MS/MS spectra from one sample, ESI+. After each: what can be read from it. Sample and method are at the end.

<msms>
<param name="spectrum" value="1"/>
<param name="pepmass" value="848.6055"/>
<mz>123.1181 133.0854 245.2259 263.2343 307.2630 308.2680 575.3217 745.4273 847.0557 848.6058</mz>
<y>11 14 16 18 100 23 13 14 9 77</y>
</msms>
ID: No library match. No confident formula. tR 11.7 min.

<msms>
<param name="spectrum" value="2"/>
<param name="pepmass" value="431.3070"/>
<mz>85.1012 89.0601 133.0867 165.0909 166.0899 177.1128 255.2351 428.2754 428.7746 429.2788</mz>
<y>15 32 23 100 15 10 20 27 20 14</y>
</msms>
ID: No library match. No confident formula. Fragments with one fitting formula: 89.0601 C4H9O2+, 85.1012 C6H13+. tR 8.1 min.

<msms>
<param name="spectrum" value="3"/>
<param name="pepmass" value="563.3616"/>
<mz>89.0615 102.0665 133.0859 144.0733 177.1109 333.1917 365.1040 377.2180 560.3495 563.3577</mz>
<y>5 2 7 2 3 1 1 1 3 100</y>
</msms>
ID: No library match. No confident formula. Fragments with one fitting formula: 133.0859 C6H13O3+, 102.0665 C3H8N3O+. tR 8.0 min.

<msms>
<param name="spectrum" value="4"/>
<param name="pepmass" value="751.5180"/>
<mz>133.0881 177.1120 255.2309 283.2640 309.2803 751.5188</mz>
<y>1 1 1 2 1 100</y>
<label>"" "C8H17O4+" "" "C18H35O2+" "C20H37O2+" "C37H76NaO13+ precursor"</label>
</msms>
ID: Tentative composition C37H76NaO13+. This ion alone may not settle the call. Confidence 0.68. tR 8.1 min.

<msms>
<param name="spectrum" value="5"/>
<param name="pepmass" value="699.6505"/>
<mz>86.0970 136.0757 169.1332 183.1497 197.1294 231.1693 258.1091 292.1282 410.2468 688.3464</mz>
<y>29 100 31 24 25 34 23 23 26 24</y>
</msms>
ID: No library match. No confident formula. Fragments with one fitting formula: 136.0757 C8H10NO+, 86.0970 C5H12N+. tR 5.5 min.

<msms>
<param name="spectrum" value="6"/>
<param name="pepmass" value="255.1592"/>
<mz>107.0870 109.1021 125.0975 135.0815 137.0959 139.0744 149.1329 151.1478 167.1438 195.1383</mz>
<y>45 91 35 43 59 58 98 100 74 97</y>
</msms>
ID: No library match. Candidate ion formulas, none certain: C14H23O4+ 0.45. Precursor loses C2H4O2 to 195.1383, C6H10O4 to 109.1021. Fragments with one fitting formula: 167.1438 C11H19O+, 151.1478 C11H19+, 149.1329 C11H17+, 137.0959 C9H13O+. tR 5.5 min.

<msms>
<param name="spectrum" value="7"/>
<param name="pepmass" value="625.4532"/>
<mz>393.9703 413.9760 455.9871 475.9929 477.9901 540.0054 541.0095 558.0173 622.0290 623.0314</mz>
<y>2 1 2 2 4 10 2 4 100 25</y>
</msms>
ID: Composition C32H65O11+; not identified further. This ion alone may not settle the call. Much of the strong signal is not assigned to this ion. tR 8.2 min.

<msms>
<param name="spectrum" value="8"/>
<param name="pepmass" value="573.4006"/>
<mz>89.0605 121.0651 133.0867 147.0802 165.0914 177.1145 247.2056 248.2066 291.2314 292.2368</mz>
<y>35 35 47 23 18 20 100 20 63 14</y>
<label>"" "C8H9O+" "" "C10H11O+" "C10H13O2+" "" "C17H27O+" "" "C19H31O2+" ""</label>
</msms>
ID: [M+H]+ of C31H56O9; a weak lead is CCCCCCCCCc1ccc(OCCOCCOCCOCCOCCOCCOCCOCCO)cc1 or something close to it. Confidence 0.52. tR 7.6 min.
Structure candidates for C31H56O9 [M+H]+, most likely first: 25% CCCCCCCCCc1ccc(OCCOCCOCCOCCOCCOCCOCCOCCO)cc1 | 6% CCCCCCC(C)(C)c1ccc(OCCOCCOCCOCCOCCOCCOCCOCCO)cc1 | 3% CCC(C)CCC(CC)c1ccc(OCCOCCOCCOCCOCCOCCOCCOCCO)cc1 | 66% none of these

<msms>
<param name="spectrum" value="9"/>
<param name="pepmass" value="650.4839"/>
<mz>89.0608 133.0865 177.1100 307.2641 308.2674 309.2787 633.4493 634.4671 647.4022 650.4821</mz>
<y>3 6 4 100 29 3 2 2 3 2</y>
<label>"" "" "" "C20H35O2+" "" "" "" "" "" "C34H68NO10+ precursor"</label>
</msms>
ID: Ion C34H68NO10+, likely [M+NH4]+ of C34H64O10; structure open. Confidence 0.78. tR 8.6 min.
Structure candidates for C34H64O10 [M+NH4]+, most likely first: 19% CCCCCC=CCC=CCCCCCCCC(=O)OCCOCCOCCOCCOCCOCCOCCOCCO (in silico) | 81% none of these

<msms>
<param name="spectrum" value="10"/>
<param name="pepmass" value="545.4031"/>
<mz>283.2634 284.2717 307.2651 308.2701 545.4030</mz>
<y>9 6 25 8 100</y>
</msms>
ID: Tentative composition C28H58NaO8+. This ion alone may not settle the call. tR 8.6 min.

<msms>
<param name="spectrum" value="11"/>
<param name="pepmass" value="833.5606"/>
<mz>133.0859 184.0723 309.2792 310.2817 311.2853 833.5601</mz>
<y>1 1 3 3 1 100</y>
<label>"C6H13O3+" "C9H12O4+•" "C20H37O2+" "" "" "C42H82NaO14+ precursor"</label>
</msms>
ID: Composition C42H82NaO14+; not identified further. This ion alone may not settle the call. Confidence 0.91. tR 8.9 min.

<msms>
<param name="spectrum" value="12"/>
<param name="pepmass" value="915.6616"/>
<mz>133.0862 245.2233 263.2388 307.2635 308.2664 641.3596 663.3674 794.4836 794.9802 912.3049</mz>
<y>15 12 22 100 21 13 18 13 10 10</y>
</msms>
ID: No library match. No confident formula. Fragments with one fitting formula: 133.0862 C6H13O3+. tR 11.5 min.

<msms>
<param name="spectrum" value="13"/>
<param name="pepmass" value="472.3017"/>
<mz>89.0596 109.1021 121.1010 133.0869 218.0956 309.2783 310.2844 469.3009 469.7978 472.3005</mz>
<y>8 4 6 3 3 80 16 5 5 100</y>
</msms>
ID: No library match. Candidate ion formulas, none certain: C23H42N3O7+ 0.47. Fragments with one fitting formula: 121.1010 C9H13+, 89.0596 C4H9O2+. tR 8.8 min.

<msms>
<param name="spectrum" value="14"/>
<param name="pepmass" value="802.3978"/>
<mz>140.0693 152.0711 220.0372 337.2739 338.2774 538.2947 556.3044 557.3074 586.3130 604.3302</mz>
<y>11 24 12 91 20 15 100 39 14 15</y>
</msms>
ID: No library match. No confident formula. Fragments with one fitting formula: 152.0711 C8H10NO2+. tR 6.5 min.

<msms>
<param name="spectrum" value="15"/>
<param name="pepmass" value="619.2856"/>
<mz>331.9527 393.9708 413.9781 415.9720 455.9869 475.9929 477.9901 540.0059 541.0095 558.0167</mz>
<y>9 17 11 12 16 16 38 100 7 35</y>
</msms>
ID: Composition C27H49NaO12P+; not identified further. This scan alone may not settle the call. Much of the strong signal is not assigned to this ion. tR 6.6 min.

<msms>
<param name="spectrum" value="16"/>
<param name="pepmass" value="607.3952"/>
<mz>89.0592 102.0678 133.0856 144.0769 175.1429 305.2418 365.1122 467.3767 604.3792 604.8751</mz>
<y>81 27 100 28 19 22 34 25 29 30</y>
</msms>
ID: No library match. No confident formula. Fragments with one fitting formula: 144.0769 C5H10N3O2+, 89.0592 C4H9O2+. tR 8.0 min.

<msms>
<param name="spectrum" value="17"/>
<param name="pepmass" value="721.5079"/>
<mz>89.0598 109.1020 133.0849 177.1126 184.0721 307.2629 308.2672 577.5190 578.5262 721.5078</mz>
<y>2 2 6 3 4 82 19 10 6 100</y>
<label>"" "" "" "" "" "C20H35O2+" "" "" "" "C36H74NaO12+ precursor"</label>
</msms>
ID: Tentative composition C36H74NaO12+. This ion alone may not settle the call. Confidence 0.73. tR 8.5 min.

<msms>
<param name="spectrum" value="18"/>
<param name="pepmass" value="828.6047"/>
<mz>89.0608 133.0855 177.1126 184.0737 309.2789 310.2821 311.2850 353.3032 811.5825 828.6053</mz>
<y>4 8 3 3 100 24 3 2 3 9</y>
<label>"C4H9O2+" "C6H13O3+" "" "" "C20H37O2+" "" "" "" "" "C42H86NO14+ precursor"</label>
</msms>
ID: [M+NH4]+ of C42H82O14; a weak lead is CCCCCCCCC=CCCCCCCCC(=O)OCCOCCOCCOCCOCCOCCOCCOCCOCCOCCOCCOCCO or something close to it. Confidence 0.57. tR 8.9 min.
Structure candidates for C42H82O14 [M+NH4]+, most likely first: 57% CCCCCCCCC=CCCCCCCCC(=O)OCCOCCOCCOCCOCCOCCOCCOCCOCCOCCOCCOCCO | 5% CCCCCCCCC=CCCCCCCCC(=O)C(O)COCCOCCOCCOCCOCCOCCOCCOCCOCCOCCOCCO | 38% none of these

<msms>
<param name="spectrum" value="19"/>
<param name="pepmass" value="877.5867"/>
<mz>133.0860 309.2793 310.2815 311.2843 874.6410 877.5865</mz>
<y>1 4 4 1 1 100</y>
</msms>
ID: Tentative composition C44H86NaO15+. This ion alone may not settle the call. tR 8.9 min.

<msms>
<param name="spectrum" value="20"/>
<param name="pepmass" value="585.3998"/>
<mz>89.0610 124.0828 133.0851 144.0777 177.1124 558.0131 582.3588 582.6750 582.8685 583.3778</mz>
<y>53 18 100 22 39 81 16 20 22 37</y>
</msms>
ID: Tentative composition C32H57O9+. tR 8.0 min.

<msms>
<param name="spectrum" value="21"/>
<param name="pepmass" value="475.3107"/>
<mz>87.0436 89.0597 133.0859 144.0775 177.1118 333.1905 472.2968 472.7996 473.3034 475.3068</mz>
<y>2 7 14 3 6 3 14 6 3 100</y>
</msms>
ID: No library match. No confident formula. Fragments with one fitting formula: 133.0859 C6H13O3+, 89.0597 C4H9O2+, 87.0436 C4H7O2+. tR 8.1 min.

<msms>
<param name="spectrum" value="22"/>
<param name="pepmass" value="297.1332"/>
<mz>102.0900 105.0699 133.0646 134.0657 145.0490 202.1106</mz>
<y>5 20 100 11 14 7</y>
<label>"" "C8H9+" "C9H9O+" "" "C6H9O4+" ""</label>
</msms>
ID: Ion C15H21O6+, likely [M+H]+ of C15H20O6; structure open. Confidence 0.90. tR 6.1 min.

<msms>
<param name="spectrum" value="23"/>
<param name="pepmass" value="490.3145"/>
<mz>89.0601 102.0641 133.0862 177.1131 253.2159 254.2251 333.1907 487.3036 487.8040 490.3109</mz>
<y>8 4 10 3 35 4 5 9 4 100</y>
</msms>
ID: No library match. Candidate ion formulas, none certain: C26H45NNaO6+ 0.11. Fragments with one fitting formula: 133.0862 C6H13O3+, 89.0601 C4H9O2+. tR 7.7 min.

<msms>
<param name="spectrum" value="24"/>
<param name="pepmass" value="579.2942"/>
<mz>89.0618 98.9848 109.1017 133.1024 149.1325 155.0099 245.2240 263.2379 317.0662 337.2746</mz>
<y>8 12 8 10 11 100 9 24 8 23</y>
<label>"" "H4O4P+" "C8H13+" "" "C11H17+" "C3H8O5P+" "" "C18H31O+" "C16H13O7+" "C21H37O3+"</label>
</msms>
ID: Tentative composition C27H48O11P+. Class: Glycerophospholipids. Confidence 0.81. tR 6.6 min.

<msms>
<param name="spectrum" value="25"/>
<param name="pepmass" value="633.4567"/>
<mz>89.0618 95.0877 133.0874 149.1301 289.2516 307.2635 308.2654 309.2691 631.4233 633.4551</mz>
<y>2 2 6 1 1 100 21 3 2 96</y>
<label>"" "" "" "" "" "C20H35O2+" "" "" "" "C32H66NaO10+ precursor"</label>
</msms>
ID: Tentative composition C32H66NaO10+. This ion alone may not settle the call. Confidence 0.67. tR 8.6 min.

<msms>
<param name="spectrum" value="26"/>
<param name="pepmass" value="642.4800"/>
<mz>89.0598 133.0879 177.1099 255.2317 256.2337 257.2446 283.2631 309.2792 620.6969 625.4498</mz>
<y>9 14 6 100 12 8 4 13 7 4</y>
<label>"C4H9O2+" "" "" "C16H31O2+" "" "" "" "C20H37O2+" "" ""</label>
</msms>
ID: Likely CCCCCCCCCCCCCC(=O)OCCOCCOCCOCCOCCOCCOCCOCCOCCO or a close isomer (C32H64O11, [M+NH4]+). Class: Fatty Acyls. Confidence 0.72. tR 8.2 min.
Structure candidates for C32H64O11 [M+NH4]+, most likely first: 72% CCCCCCCCCCCCCC(=O)OCCOCCOCCOCCOCCOCCOCCOCCOCCO | 28% none of these

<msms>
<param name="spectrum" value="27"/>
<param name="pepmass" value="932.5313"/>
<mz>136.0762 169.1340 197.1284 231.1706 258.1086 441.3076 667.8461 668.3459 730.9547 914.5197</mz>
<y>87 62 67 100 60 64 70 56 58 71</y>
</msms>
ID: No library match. No confident formula. Precursor loses H2O to 914.5197. Fragments with one fitting formula: 169.1340 C9H17N2O+, 136.0762 C8H10NO+. tR 5.5 min.

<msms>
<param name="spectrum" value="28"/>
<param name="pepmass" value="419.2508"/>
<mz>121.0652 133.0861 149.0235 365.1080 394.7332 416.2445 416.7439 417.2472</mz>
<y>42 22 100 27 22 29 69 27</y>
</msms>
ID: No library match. No confident formula. Fragments with one fitting formula: 133.0861 C6H13O3+, 121.0652 C8H9O+. tR 7.6 min.

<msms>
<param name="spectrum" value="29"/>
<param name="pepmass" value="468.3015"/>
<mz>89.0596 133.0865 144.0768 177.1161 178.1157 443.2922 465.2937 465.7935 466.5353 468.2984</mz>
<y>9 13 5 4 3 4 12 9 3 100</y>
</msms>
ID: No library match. No confident formula. Fragments with one fitting formula: 144.0768 C5H10N3O2+, 133.0865 C6H13O3+, 89.0596 C4H9O2+. tR 7.7 min.

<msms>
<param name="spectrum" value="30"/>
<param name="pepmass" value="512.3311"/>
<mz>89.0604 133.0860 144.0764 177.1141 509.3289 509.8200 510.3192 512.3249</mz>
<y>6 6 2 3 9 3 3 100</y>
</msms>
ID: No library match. No confident formula. Fragments with one fitting formula: 144.0764 C5H10N3O2+, 133.0860 C6H13O3+, 89.0604 C4H9O2+. tR 7.7 min.

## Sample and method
Source given for the study: food metagenome
Acquired on: maXis
Run details: extract: ethanol; material: Infant_formula_NFS; method: C18 RP-UHPLC, positive mode, maXis Impact
Project: GFOP - Food - Plate8 normalLQ
